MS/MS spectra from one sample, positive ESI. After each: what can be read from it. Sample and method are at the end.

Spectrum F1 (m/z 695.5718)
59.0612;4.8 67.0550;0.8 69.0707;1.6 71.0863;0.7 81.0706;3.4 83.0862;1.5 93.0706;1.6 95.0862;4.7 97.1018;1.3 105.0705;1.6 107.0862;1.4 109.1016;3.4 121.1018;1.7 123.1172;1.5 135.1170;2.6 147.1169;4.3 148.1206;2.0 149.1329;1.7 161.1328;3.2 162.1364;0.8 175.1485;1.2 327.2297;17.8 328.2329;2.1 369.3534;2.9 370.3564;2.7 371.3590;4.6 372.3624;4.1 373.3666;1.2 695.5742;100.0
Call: A weak lead: CE 20:4, C47H76O2, [M+Na]+. RT 784 s.
Peak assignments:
67.0550: C5H7+
69.0707: C5H9+
71.0863: C5H11+
81.0706: C6H9+
83.0862: C6H11+
93.0706: C7H9+
95.0862: C7H11+
97.1018: C7H13+
105.0705: C8H9+
107.0862: C8H11+
109.1016: C8H13+
121.1018: C9H13+
123.1172: C9H15+
135.1170: C10H15+
147.1169: C11H15+
149.1329: C11H17+
161.1328: C12H17+
175.1485: C13H19+
327.2297: C20H32NaO2+
369.3534: C27H45+
695.5742: C47H76NaO2+ precursor

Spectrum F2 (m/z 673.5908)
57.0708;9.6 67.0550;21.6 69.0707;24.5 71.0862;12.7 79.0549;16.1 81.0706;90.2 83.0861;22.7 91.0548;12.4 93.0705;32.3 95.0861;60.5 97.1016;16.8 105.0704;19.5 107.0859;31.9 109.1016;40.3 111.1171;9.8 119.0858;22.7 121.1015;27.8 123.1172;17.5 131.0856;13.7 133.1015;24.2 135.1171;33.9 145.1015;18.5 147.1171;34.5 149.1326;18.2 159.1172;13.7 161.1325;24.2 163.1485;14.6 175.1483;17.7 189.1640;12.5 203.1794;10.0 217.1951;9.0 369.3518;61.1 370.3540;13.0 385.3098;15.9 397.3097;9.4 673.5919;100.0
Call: Probably CE 20:4, C47H76O2, as [M+H]+. RT 783 s.
Peak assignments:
57.0708: C4H9+
67.0550: C5H7+
69.0707: C5H9+
71.0862: C5H11+
79.0549: C6H7+
81.0706: C6H9+
83.0861: C6H11+
91.0548: C7H7+
93.0705: C7H9+
95.0861: C7H11+
97.1016: C7H13+
105.0704: C8H9+
107.0859: C8H11+
109.1016: C8H13+
111.1171: C8H15+
119.0858: C9H11+
121.1015: C9H13+
123.1172: C9H15+
131.0856: C10H11+
133.1015: C10H13+
135.1171: C10H15+
145.1015: C11H13+
147.1171: C11H15+
149.1326: C11H17+
159.1172: C12H15+
161.1325: C12H17+
163.1485: C12H19+
175.1483: C13H19+
189.1640: C14H21+
203.1794: C15H23+
217.1951: C16H25+
369.3518: C27H45+
385.3098: C26H41O2+
397.3097: C27H41O2+
673.5919: C47H77O2+ precursor

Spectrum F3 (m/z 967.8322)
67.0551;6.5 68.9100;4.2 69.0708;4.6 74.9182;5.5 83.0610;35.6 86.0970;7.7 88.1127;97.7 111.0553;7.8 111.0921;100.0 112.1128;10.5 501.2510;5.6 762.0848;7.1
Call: Small ions: 112.1128 C7H14N+, 111.0921 C6H11N2+, 111.0553 C5H7N2O+, 88.1127 C5H14N+, 86.0970 C5H12N+, 83.0610 C4H7N2+, 67.0551 C5H7+. RT 783 s.

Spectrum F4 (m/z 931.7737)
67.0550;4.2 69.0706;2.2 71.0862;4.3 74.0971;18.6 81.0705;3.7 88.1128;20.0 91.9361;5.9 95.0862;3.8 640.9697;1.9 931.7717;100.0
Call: Best ion formula, uncertain: C59H104NaO6+. This scan alone may not settle the call. RT 790 s.

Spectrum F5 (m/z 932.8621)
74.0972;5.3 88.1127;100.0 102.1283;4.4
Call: Best ion formula, uncertain: C59H114NO6+. RT 789 s.

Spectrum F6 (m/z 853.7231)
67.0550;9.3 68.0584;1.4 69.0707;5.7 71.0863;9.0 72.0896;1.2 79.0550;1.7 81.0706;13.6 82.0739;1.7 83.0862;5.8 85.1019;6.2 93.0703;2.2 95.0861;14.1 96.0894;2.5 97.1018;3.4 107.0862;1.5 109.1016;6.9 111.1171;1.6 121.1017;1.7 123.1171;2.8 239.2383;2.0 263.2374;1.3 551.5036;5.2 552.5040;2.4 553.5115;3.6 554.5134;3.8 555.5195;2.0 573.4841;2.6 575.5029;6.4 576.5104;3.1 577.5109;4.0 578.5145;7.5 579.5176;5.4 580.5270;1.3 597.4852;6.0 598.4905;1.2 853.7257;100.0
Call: Likely formula C53H98O6 ([M+Na]+, ion C53H98NaO6+). Likely class: Glycerolipids. RT 783 s.
Peak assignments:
67.0550: C5H7+
69.0707: C5H9+
71.0863: C5H11+
79.0550: C6H7+
81.0706: C6H9+
83.0862: C6H11+
85.1019: C6H13+
93.0703: C7H9+
95.0861: C7H11+
97.1018: C7H13+
107.0862: C8H11+
109.1016: C8H13+
111.1171: C8H15+
121.1017: C9H13+
123.1171: C9H15+
239.2383: C16H31O+
555.5195: C38H67O2+
573.4841: C35H66NaO4+
597.4852: C37H66NaO4+
853.7257: C53H98NaO6+ precursor

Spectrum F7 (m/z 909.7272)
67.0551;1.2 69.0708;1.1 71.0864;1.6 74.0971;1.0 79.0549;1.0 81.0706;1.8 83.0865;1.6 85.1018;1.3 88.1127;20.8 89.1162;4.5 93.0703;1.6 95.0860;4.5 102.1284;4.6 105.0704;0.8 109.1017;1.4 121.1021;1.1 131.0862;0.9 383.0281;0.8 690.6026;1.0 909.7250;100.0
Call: Small ions: 121.1021 C9H13+, 109.1017 C8H13+, 102.1284 C6H16N+, 95.0860 C7H11+, 93.0703 C7H9+, 88.1127 C5H14N+, 85.1018 C6H13+, 83.0865 C6H11+, 81.0706 C6H9+, 71.0864 C5H11+, 69.0708 C5H9+, 67.0551 C5H7+. RT 790 s.

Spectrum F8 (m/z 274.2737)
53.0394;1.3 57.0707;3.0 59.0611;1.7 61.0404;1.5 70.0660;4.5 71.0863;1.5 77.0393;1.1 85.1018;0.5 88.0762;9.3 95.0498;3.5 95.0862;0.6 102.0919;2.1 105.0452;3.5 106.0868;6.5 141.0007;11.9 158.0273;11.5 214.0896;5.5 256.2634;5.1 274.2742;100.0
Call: The ion is C16H36NO2+. RT 788 s.

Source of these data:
Sample origin: Homo sapiens
Sample: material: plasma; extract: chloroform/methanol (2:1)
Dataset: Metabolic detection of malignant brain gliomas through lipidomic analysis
Tags: Malignant brain gliomas, Lipidomics
